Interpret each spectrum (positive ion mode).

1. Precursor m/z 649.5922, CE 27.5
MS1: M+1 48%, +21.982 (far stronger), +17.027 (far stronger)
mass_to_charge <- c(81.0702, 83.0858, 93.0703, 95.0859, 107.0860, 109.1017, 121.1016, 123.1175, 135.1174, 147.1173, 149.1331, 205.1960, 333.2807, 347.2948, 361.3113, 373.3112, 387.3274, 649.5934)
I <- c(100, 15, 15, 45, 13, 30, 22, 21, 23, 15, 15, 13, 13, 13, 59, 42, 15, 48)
ion <- c("C6H9+", "C6H11+", "C7H9+", "C7H11+", "C8H11+", "C8H13+", "C9H13+", "C9H15+", "C10H15+", "C11H15+", "C11H17+", "C15H25+", "C22H37O2+", "C23H39O2+", "C24H41O2+", "C25H41O2+", "C26H43O2+", "precursor")
Assignment: Tentatively the lipid CE 18:2 (C45H76O2, [M+H]+). Estimated probability 0.53. RT 21.6 min.

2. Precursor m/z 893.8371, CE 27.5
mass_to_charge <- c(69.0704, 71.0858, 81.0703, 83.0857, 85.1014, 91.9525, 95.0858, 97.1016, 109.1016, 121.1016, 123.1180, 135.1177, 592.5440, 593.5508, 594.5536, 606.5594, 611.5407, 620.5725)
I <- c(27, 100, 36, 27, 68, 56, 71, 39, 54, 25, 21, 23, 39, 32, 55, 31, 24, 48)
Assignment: Best ion formula, uncertain: C56H110NO6+. The spectrum may be mixed. RT 21.6 min.

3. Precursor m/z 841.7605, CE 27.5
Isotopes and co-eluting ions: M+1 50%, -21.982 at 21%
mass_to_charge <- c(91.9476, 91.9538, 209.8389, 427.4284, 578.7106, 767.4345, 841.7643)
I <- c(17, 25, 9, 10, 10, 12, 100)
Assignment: Best ion formula, uncertain: C53H102NaO5+. This ion alone may not settle the call. RT 21.6 min.

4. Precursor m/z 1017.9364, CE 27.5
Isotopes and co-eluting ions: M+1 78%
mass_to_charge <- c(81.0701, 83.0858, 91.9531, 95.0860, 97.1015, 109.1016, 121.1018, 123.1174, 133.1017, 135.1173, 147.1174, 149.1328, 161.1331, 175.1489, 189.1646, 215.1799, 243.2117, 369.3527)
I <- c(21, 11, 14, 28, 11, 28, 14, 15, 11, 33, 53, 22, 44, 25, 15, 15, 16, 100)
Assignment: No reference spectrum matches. No confident formula. By mass alone: 161.1331 C12H17+, 149.1328 C11H17+, 147.1174 C11H15+, 135.1173 C10H15+, 133.1017 C10H13+, 123.1174 C9H15+, 121.1018 C9H13+, 109.1016 C8H13+, 97.1015 C7H13+, 95.0860 C7H11+, 83.0858 C6H11+, 81.0701 C6H9+. RT 21.6 min.

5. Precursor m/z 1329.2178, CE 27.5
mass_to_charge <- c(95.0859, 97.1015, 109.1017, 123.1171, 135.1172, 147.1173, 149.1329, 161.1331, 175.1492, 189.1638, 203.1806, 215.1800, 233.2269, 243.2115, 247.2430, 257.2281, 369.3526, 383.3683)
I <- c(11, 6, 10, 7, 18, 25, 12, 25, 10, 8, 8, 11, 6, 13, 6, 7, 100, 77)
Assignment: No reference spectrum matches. No confident formula. By mass alone: 161.1331 C12H17+, 149.1329 C11H17+, 147.1173 C11H15+, 135.1172 C10H15+, 123.1171 C9H15+, 109.1017 C8H13+, 97.1015 C7H13+, 95.0859 C7H11+. RT 21.6 min.

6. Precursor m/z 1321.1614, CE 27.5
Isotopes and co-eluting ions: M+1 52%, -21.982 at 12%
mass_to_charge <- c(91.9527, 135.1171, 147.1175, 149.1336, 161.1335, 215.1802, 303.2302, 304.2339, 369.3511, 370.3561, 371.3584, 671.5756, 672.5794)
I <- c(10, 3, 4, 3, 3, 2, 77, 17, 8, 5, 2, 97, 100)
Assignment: Best ion formula, uncertain: C90H152NaO4+. What was isolated is the M+1 isotope of that ion. RT 21.6 min.

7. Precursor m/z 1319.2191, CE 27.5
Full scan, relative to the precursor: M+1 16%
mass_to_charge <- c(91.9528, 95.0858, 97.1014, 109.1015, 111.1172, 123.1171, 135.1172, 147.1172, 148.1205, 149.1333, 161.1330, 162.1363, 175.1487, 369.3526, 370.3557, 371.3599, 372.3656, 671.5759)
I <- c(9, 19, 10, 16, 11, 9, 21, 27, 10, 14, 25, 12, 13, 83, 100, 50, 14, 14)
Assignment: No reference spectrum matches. No confident formula. By mass alone: 161.1330 C12H17+, 149.1333 C11H17+, 147.1172 C11H15+, 135.1172 C10H15+, 123.1171 C9H15+, 111.1172 C8H15+, 109.1015 C8H13+, 97.1014 C7H13+, 95.0858 C7H11+. RT 21.6 min.

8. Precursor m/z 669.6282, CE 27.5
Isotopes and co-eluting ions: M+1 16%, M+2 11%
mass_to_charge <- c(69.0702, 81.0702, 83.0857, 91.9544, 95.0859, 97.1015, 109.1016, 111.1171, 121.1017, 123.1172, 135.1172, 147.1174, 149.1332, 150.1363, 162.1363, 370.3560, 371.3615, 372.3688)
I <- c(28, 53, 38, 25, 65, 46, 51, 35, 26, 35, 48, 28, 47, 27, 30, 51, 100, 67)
ion <- c("C5H9+", "C6H9+", "C6H11+", NA, "C7H11+", "C7H13+", "C8H13+", "C8H15+", "C9H13+", "C9H15+", "C10H15+", "C11H15+", "C11H17+", NA, NA, NA, "C22H47N2O2+", NA)
Assignment: Best ion formula, uncertain: C44H81N2O2+. This spectrum alone may not be enough to confirm it. Estimated probability 0.64. RT 21.7 min.
Candidates for C44H80N2O2 [M+H]+, with the chance of each: CCCCCCCCCCCCCCCCCC(=O)NCc1cccc(CNC(=O)CCCCCCCCCCCCCCCCC)c1: 0.32; not listed: 0.68

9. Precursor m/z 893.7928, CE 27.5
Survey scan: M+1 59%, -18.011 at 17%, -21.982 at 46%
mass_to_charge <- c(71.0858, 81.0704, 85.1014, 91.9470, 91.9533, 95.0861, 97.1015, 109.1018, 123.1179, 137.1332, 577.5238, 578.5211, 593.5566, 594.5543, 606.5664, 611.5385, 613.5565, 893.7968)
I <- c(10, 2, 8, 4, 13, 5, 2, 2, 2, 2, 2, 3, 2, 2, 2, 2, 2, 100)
ion <- c("C5H11+", "C6H9+", "C6H13+", NA, NA, "C7H11+", "C7H13+", "C8H13+", "C9H15+", "C10H17+", "C37H69O4+", NA, "C38H73O4+", NA, NA, NA, NA, "precursor")
Assignment: Best ion formula, uncertain: C57H106NaO5+. Estimated probability 0.50. RT 21.7 min.

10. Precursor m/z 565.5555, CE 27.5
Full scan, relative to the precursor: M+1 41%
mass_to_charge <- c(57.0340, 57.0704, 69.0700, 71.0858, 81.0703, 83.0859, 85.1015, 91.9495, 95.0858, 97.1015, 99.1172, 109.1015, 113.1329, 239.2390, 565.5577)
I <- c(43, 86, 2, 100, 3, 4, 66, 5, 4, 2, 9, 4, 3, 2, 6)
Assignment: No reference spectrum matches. Tentative formulas, best first: C37H73O3+, score 0.82. The first would be C37H72O3 as [M+H]+. Assuming C37H73O3+: fragments: 99.1172 C7H15+, 85.1015 C6H13+, 71.0858 C5H11+, 57.0704 C4H9+, 57.0340 C3H5O+. RT 21.7 min.

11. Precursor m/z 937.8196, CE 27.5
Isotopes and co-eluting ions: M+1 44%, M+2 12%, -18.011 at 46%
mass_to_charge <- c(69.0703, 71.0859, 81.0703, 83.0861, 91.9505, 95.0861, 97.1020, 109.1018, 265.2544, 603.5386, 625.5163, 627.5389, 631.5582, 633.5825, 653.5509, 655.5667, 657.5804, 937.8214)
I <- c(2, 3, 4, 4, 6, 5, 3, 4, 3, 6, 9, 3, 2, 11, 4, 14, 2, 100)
ion <- c("C5H9+", "C5H11+", "C6H9+", "C6H11+", NA, "C7H11+", "C7H13+", "C8H13+", "C18H33O+", NA, "C39H70NaO4+", NA, NA, NA, "C41H74NaO4+", NA, NA, "precursor")
Assignment: Likely formula C59H110O6 ([M+Na]+, ion C59H110NaO6+). Class: Glycerolipids. Estimated probability 0.85. RT 21.7 min.

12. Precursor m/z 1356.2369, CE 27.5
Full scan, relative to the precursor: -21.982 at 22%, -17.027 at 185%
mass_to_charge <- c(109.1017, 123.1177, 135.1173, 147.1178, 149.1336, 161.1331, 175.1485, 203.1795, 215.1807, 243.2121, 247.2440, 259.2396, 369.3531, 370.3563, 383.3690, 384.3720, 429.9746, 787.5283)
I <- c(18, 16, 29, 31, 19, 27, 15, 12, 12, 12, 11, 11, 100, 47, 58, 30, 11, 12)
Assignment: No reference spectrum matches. No confident formula. By mass alone: 161.1331 C12H17+, 149.1336 C11H17+, 147.1178 C11H15+, 135.1173 C10H15+, 123.1177 C9H15+, 109.1017 C8H13+. RT 21.7 min.

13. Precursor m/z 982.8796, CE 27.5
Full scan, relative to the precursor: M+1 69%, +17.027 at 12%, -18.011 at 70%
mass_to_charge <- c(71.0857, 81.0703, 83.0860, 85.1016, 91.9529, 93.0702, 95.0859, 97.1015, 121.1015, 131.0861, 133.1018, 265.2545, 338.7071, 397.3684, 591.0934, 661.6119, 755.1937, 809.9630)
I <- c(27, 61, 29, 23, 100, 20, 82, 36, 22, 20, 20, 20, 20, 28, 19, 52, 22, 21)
ion <- c("C5H11+", "C6H9+", "C6H11+", "C6H13+", NA, "C7H9+", "C7H11+", "C7H13+", "C9H13+", "C10H11+", "C10H13+", "C18H33O+", NA, "C25H49O3+", NA, "C43H81O4+", NA, NA)
Assignment: The ion is C63H116NO6+. Class: Glycerolipids. Estimated probability 0.95. RT 21.7 min.

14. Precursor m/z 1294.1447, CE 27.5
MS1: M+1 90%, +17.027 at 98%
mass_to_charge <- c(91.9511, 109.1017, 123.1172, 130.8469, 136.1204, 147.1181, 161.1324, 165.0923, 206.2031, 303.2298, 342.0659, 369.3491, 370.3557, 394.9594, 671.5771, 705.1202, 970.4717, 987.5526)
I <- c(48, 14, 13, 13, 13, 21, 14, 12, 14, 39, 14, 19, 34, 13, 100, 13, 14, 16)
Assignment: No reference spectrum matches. No confident formula. By mass alone: 147.1181 C11H15+, 123.1172 C9H15+, 109.1017 C8H13+. RT 21.7 min.

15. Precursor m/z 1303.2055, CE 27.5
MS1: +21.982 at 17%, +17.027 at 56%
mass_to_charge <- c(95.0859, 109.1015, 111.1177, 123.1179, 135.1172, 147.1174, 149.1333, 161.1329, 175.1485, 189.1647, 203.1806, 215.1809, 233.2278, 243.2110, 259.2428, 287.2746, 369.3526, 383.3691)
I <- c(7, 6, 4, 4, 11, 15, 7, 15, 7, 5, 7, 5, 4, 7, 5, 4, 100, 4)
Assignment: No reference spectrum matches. No confident formula. By mass alone: 161.1329 C12H17+, 149.1333 C11H17+, 147.1174 C11H15+, 135.1172 C10H15+, 109.1015 C8H13+, 95.0859 C7H11+. RT 21.7 min.

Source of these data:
Species: Mus musculus
Acquired on: Thermo Q Exactive Orbitrap
Study design: Mice on different diets (control, high-fat diet, linoleic acid-enriched diet) were treated with dimethyl fumarate or vehicle in an EAE model of multiple sclerosis. Plasma lipidomics tests how diet changes the response to dimethyl fumarate.
Treatment: dimethyl fumarate
Medium: high-fat diet
Material: blood plasma
This injection: sample source: Plasma; diet: HFD
Data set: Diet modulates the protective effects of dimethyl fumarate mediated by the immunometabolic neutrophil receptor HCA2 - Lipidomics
